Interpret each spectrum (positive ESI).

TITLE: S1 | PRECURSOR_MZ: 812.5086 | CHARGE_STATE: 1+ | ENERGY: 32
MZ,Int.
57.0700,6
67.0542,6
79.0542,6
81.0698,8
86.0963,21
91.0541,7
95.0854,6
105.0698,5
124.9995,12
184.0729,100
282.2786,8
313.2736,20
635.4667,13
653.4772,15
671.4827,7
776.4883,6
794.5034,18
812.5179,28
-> Fragments with one fitting formula: 105.0698 C8H9+, 95.0854 C7H11+, 91.0541 C7H7+, 86.0963 C5H12N+, 81.0698 C6H9+, 79.0542 C6H7+, 67.0542 C5H7+, 57.0700 C4H9+. Observed at 390 s.

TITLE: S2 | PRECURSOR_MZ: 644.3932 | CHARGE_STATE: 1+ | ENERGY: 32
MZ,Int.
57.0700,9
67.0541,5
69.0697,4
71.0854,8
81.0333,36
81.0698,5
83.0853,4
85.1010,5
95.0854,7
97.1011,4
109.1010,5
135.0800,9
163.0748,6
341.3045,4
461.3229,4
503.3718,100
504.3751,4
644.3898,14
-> The ion is C31H60NNaO9P+. This scan alone may not settle the call. (p = 0.95). Observed at 391 s.
Assigned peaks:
  644.3898: C31H60NNaO9P+ (precursor)
  503.3718: C29H52NaO5+
  341.3045: C21H41O3+
  163.0748: C10H11O2+
  135.0800: C9H11O+
  109.1010: C8H13+
  95.0854: C7H11+
  85.1010: C6H13+
  81.0698: C6H9+
  81.0333: C5H5O+
  71.0854: C5H11+
  67.0541: C5H7+
  57.0700: C4H9+

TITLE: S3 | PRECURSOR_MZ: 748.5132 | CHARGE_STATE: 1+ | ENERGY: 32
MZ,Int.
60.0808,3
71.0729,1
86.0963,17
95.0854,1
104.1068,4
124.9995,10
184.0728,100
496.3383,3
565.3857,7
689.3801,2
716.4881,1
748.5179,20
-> Best ion formula, uncertain: C39H75NO10P+. Observed at 391 s.
Assigned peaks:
  748.5179: C39H75NO10P+ (precursor)
  565.3857: C29H58O8P+
  184.0728: C5H15NO4P+
  124.9995: C2H6O4P+
  86.0963: C5H12N+

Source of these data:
Organism or sample type: Mus musculus
Acquired on: Thermo Q Exactive HF hybrid Orbitrap
Medium: standard chow diet
Material: liver
Study: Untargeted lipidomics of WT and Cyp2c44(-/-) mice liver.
